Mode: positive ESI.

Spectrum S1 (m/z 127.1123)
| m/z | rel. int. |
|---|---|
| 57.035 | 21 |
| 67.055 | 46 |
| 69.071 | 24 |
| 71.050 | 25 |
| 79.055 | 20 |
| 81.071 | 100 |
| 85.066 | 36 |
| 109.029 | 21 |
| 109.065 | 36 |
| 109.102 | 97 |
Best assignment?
Ion C8H15O+, likely [M+H]+ of C8H14O; structure open. RT = 472 s.
Peak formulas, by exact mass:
- 57.035 C3H5O+ loss of C5H10
- 67.055 C5H7+ loss of C3H8O
- 69.071 C5H9+ loss of C3H6O
- 71.050 C4H7O+ loss of C4H8
- 79.055 C6H7+ loss of C2H8O
- 81.071 C6H9+ loss of C2H6O
- 85.066 C5H9O+ loss of C3H6
- 109.102 C8H13+ loss of H2O

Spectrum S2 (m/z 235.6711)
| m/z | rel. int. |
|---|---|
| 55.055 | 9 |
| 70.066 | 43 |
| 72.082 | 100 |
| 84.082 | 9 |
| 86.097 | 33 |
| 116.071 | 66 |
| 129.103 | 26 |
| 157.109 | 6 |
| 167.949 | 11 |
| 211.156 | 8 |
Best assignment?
No confident match or formula. RT = 468 s

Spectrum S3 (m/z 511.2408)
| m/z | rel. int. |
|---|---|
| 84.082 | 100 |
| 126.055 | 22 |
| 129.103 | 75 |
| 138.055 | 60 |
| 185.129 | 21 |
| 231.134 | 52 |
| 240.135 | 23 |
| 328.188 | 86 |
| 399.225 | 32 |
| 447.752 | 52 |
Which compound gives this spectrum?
Low-mass fragments fit 129.103 C6H13N2O+, 126.055 C6H8NO2+, 84.082 C5H10N+. Possible markers: 84.082 (lysine or pipecolate immonium). Tentative formulas, best first: C23H35N4O9+ (90% of fragment height). RT = 435 s

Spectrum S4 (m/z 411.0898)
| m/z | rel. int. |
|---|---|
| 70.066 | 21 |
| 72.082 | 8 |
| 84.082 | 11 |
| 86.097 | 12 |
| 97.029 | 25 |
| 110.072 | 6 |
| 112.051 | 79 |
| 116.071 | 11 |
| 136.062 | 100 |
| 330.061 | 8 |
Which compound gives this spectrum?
Low-mass fragments fit 116.071 C5H10NO2+, 112.051 C4H6N3O+, 110.072 C5H8N3+, 97.029 C5H5O2+, 86.097 C5H12N+, 84.082 C5H10N+, 72.082 C4H10N+, 70.066 C4H8N+. Possible markers: 70.066 (proline immonium). RT = 482 s

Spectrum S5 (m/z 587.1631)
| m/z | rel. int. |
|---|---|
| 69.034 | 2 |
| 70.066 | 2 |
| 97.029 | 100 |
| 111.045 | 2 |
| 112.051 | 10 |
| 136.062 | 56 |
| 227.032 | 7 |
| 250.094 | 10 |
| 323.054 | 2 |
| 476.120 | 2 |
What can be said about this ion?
Ion formula probably C20H28N8O11P+. RT = 462 s.
Peak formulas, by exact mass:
- 97.029 C5H5O2+
- 112.051 C4H6N3O+
- 136.062 C5H6N5+

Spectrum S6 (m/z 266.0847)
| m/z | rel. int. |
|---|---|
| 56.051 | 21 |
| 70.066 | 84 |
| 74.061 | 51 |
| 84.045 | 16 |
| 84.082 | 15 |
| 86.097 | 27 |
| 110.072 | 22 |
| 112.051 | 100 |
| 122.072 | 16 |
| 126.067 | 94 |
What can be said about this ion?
Low-mass fragments fit 126.067 C5H8N3O+, 112.051 C4H6N3O+, 110.072 C5H8N3+, 86.097 C5H12N+, 84.082 C5H10N+, 84.045 C4H6NO+, 74.061 C3H8NO+, 70.066 C4H8N+. Possible markers: 110.072 (histidine immonium), 86.097 (leucine or isoleucine immonium), 84.045 (glutamate or glutamine fragment). RT = 431 s

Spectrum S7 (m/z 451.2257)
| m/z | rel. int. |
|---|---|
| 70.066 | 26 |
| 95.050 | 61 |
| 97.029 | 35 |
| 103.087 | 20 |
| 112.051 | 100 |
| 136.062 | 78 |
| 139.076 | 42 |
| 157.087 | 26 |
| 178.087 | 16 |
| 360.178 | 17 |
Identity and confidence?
Low-mass fragments fit 157.087 C8H13O3+, 136.062 C5H6N5+, 112.051 C4H6N3O+, 103.087 C4H11N2O+, 97.029 C5H5O2+, 95.050 C6H7O+, 70.066 C4H8N+. Possible markers: 136.062 (protonated adenine), 70.066 (proline immonium). RT = 483 s

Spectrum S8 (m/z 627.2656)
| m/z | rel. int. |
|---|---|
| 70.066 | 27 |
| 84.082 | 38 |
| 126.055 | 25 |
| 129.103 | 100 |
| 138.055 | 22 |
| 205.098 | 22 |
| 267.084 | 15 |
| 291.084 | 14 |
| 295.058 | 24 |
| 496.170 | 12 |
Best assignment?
Low-mass fragments fit 129.103 C6H13N2O+, 126.055 C6H8NO2+, 84.082 C5H10N+, 70.066 C4H8N+. Possible markers: 84.082 (lysine or pipecolate immonium), 70.066 (proline immonium). RT = 459 s

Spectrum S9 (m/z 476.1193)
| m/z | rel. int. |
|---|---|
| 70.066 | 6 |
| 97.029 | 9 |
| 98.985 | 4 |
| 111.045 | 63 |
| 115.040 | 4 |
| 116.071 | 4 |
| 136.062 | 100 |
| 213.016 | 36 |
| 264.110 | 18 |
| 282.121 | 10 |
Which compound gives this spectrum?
Low-mass fragments fit 111.045 C6H7O2+, 97.029 C5H5O2+, 70.066 C4H8N+. RT = 467 s

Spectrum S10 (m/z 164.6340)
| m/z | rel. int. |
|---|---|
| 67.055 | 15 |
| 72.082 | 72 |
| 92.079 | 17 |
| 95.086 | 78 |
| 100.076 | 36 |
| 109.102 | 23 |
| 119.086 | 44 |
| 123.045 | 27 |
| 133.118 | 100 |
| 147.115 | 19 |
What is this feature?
Unassigned. RT = 460 s

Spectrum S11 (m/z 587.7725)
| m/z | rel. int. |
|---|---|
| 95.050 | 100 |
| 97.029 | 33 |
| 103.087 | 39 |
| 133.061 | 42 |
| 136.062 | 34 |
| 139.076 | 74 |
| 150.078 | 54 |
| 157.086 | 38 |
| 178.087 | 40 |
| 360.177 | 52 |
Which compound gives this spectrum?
Low-mass fragments fit 103.087 C4H11N2O+, 97.029 C5H5O2+, 95.050 C6H7O+. RT = 476 s

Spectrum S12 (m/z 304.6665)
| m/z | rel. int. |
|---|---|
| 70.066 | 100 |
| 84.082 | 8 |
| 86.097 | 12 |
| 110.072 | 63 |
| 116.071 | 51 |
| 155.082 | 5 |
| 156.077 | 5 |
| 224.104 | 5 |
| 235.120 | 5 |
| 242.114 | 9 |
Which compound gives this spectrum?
Low-mass fragments fit 86.097 C5H12N+, 84.082 C5H10N+, 70.066 C4H8N+. Possible markers: 70.066 (proline immonium). RT = 452 s

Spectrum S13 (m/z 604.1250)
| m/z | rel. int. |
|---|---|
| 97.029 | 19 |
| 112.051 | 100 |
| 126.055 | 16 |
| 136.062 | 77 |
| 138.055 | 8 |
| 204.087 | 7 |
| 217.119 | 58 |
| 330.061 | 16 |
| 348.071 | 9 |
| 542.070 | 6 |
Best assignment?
Low-mass fragments fit 126.055 C6H8NO2+, 112.051 C4H6N3O+, 97.029 C5H5O2+. RT = 472 s

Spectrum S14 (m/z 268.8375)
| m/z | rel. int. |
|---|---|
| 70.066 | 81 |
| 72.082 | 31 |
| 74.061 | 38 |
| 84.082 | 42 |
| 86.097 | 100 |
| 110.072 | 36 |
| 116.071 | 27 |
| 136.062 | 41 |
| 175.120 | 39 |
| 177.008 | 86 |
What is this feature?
Unassigned. RT = 424 s

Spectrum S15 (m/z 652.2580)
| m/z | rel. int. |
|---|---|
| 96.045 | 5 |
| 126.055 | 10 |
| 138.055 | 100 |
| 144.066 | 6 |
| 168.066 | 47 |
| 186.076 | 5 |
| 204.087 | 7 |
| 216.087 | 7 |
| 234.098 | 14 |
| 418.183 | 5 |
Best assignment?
Low-mass fragments fit 144.066 C6H10NO3+. Tentative formulas, best first: C26H42N3O16+ (98% of fragment height). RT = 467 s

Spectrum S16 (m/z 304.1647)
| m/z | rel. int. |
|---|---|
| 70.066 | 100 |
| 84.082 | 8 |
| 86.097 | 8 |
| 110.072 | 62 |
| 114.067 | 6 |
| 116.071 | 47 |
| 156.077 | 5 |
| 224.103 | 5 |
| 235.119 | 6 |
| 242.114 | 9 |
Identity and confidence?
Low-mass fragments fit 156.077 C6H10N3O2+, 116.071 C5H10NO2+, 114.067 C4H8N3O+, 110.072 C5H8N3+, 86.097 C5H12N+, 84.082 C5H10N+, 70.066 C4H8N+. Possible markers: 110.072 (histidine immonium), 70.066 (proline immonium). RT = 451 s

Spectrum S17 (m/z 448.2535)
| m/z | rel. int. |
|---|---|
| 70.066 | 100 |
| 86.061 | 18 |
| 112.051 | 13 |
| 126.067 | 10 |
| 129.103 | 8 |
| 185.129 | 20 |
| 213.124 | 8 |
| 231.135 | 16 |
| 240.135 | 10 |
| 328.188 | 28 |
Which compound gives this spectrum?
Low-mass fragments fit 129.103 C6H13N2O+, 126.067 C5H8N3O+, 112.051 C4H6N3O+, 86.061 C4H8NO+, 70.066 C4H8N+. Possible markers: 70.066 (proline immonium). RT = 462 s

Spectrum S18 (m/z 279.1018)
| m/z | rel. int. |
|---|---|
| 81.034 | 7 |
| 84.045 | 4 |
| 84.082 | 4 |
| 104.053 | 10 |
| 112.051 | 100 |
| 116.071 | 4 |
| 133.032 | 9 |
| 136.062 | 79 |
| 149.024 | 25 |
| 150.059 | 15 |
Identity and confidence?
The ion is C10H19N2O5S+. This scan alone may not settle the call. RT = 464 s

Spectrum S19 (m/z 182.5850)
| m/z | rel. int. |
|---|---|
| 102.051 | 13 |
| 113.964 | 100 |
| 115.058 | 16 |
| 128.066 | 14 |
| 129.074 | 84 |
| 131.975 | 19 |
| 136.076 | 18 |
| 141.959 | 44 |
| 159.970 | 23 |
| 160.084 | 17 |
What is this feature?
Unknown. RT = 482 s

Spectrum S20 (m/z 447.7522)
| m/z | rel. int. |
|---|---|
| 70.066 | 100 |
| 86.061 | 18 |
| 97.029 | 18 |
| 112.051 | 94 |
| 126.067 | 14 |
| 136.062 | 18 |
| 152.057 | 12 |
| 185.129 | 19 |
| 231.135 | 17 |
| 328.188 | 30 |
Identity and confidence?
Low-mass fragments fit 136.062 C5H6N5+, 126.067 C5H8N3O+, 112.051 C4H6N3O+, 97.029 C5H5O2+, 86.061 C4H8NO+, 70.066 C4H8N+. Possible markers: 136.062 (protonated adenine), 70.066 (proline immonium). RT = 461 s

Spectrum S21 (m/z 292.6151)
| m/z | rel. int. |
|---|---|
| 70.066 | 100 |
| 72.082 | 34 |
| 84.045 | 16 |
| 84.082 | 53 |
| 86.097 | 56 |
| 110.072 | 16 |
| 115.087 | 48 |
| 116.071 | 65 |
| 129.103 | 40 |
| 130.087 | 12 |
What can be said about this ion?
Low-mass fragments fit 86.097 C5H12N+, 84.082 C5H10N+, 84.045 C4H6NO+, 72.082 C4H10N+, 70.066 C4H8N+. Possible markers: 86.097 (leucine or isoleucine immonium), 84.082 (lysine or pipecolate immonium), 84.045 (glutamate or glutamine fragment). RT = 468 s

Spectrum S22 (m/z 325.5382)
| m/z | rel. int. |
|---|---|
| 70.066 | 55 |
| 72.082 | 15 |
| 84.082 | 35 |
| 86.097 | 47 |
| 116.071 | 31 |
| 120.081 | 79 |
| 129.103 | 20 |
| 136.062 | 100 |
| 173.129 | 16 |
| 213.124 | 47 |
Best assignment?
Low-mass fragments fit 120.081 C8H10N+, 116.071 C5H10NO2+, 86.097 C5H12N+, 84.082 C5H10N+, 72.082 C4H10N+, 70.066 C4H8N+. Possible markers: 120.081 (phenylalanine immonium), 86.097 (leucine or isoleucine immonium), 84.082 (lysine or pipecolate immonium). RT = 476 s

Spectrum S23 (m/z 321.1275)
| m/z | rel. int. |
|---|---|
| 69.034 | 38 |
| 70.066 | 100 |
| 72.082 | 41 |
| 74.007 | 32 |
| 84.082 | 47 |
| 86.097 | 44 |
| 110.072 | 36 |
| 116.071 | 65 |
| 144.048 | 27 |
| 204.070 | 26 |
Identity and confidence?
Tentative formulas, best first: C16H21N2O3S+ (88% of fragment height). If right, neutral C16H20N2O3S, [M+H]+. If C16H21N2O3S+: peaks explained: 204.070 C8H14NO3S+, 144.048 C6H10NOS+, 116.071 C5H10NO2+, 86.097 C5H12N+, 84.082 C5H10N+, 74.007 C2H4NS+, 72.082 C4H10N+, 70.066 C4H8N+, 69.034 C4H5O+. RT = 464 s

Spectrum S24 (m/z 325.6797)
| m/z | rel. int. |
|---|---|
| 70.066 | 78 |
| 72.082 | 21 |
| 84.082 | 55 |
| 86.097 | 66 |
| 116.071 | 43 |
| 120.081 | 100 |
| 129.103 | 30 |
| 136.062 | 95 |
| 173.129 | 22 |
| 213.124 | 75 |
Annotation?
Low-mass fragments fit 120.081 C8H10N+, 116.071 C5H10NO2+, 86.097 C5H12N+, 84.082 C5H10N+, 72.082 C4H10N+, 70.066 C4H8N+. Possible markers: 120.081 (phenylalanine immonium), 86.097 (leucine or isoleucine immonium), 84.082 (lysine or pipecolate immonium). RT = 477 s

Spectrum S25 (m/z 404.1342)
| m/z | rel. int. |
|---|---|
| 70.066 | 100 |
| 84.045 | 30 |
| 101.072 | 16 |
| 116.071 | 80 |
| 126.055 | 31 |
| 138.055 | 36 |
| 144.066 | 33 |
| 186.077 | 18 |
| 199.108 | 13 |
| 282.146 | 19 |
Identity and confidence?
Low-mass fragments fit 144.066 C6H10NO3+, 126.055 C6H8NO2+, 116.071 C5H10NO2+, 101.072 C4H9N2O+, 84.045 C4H6NO+, 70.066 C4H8N+. Possible markers: 84.045 (glutamate or glutamine fragment), 70.066 (proline immonium). Tentative formulas, best first: C14H23N5O7P+ (100% of fragment height). RT = 466 s

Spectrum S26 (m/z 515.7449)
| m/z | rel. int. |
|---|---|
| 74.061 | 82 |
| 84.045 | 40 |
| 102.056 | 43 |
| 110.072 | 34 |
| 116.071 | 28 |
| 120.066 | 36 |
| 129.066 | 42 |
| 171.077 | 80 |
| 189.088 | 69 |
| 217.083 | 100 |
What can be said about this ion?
Low-mass fragments fit 171.077 C7H11N2O3+, 129.066 C5H9N2O2+, 120.066 C4H10NO3+, 116.071 C5H10NO2+, 110.072 C5H8N3+, 102.056 C4H8NO2+, 84.045 C4H6NO+, 74.061 C3H8NO+. Possible markers: 110.072 (histidine immonium), 84.045 (glutamate or glutamine fragment). RT = 443 s

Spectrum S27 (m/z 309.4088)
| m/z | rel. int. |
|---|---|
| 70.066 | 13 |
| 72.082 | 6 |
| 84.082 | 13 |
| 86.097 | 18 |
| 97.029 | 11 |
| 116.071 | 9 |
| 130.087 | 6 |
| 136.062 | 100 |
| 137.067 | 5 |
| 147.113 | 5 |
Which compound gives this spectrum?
Low-mass fragments fit 97.029 C5H5O2+, 86.097 C5H12N+, 84.082 C5H10N+, 72.082 C4H10N+, 70.066 C4H8N+. Possible markers: 86.097 (leucine or isoleucine immonium). RT = 483 s

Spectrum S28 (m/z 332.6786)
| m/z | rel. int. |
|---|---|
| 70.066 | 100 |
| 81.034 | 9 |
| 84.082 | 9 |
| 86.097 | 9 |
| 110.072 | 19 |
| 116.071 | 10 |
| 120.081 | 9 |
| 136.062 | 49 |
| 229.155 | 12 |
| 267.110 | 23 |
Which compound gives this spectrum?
Low-mass fragments fit 120.081 C8H10N+, 116.071 C5H10NO2+, 110.072 C5H8N3+, 86.097 C5H12N+, 84.082 C5H10N+, 81.034 C5H5O+, 70.066 C4H8N+. Possible markers: 110.072 (histidine immonium), 70.066 (proline immonium). RT = 491 s

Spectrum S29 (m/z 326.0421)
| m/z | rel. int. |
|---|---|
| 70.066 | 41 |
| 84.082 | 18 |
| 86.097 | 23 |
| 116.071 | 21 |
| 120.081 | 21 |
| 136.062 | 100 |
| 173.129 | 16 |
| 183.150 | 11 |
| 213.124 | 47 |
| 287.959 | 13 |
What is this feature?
Low-mass fragments fit 120.081 C8H10N+, 116.071 C5H10NO2+, 86.097 C5H12N+, 84.082 C5H10N+, 70.066 C4H8N+. Possible markers: 120.081 (phenylalanine immonium), 86.097 (leucine or isoleucine immonium), 84.082 (lysine or pipecolate immonium). RT = 475 s

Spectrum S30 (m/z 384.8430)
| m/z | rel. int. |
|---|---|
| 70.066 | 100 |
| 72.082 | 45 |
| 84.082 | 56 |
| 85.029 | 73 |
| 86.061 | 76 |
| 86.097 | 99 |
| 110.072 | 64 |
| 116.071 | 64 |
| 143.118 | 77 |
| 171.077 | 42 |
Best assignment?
Low-mass fragments fit 171.077 C7H11N2O3+, 116.071 C5H10NO2+, 110.072 C5H8N3+, 86.097 C5H12N+, 86.061 C4H8NO+, 85.029 C4H5O2+, 84.082 C5H10N+, 72.082 C4H10N+, 70.066 C4H8N+. Possible markers: 110.072 (histidine immonium), 86.097 (leucine or isoleucine immonium), 84.082 (lysine or pipecolate immonium). RT = 439 s

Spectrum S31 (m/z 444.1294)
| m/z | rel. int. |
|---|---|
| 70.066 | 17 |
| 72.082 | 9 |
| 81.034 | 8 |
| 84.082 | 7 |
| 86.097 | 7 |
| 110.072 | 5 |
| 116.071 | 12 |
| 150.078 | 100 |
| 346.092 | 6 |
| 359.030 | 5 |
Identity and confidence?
Low-mass fragments fit 116.071 C5H10NO2+, 86.097 C5H12N+, 84.082 C5H10N+, 81.034 C5H5O+, 72.082 C4H10N+, 70.066 C4H8N+. Possible markers: 70.066 (proline immonium). RT = 471 s

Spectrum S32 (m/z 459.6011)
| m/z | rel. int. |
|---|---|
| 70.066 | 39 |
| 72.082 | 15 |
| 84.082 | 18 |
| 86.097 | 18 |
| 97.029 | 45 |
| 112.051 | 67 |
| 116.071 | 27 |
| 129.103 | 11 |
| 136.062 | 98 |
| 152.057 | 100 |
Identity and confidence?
Low-mass fragments fit 129.103 C6H13N2O+, 116.071 C5H10NO2+, 112.051 C4H6N3O+, 97.029 C5H5O2+, 86.097 C5H12N+, 84.082 C5H10N+, 72.082 C4H10N+, 70.066 C4H8N+. Possible markers: 86.097 (leucine or isoleucine immonium), 84.082 (lysine or pipecolate immonium), 70.066 (proline immonium). RT = 475 s

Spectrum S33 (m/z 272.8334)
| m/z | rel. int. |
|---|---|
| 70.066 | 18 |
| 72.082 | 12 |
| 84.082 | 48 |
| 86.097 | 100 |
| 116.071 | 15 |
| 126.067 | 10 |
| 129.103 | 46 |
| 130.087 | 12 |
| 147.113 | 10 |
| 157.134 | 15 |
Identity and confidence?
Low-mass fragments fit 72.082 C4H10N+, 70.066 C4H8N+. Possible markers: 70.066 (proline immonium). RT = 446 s

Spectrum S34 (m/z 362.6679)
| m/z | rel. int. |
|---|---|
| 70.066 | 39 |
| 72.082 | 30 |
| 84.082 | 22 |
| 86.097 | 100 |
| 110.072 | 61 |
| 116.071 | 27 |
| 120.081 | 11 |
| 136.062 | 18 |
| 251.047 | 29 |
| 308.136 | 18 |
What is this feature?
Low-mass fragments fit 120.081 C8H10N+, 116.071 C5H10NO2+, 110.072 C5H8N3+, 86.097 C5H12N+, 84.082 C5H10N+, 72.082 C4H10N+, 70.066 C4H8N+. Possible markers: 110.072 (histidine immonium), 86.097 (leucine or isoleucine immonium), 84.082 (lysine or pipecolate immonium). RT = 467 s

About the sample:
Source given for the study: C57BL/6
MS platform: Q-Exactive
Study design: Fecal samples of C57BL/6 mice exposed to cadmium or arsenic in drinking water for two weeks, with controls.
Method: nanoLC Q-Exactive positive DDA
Dataset: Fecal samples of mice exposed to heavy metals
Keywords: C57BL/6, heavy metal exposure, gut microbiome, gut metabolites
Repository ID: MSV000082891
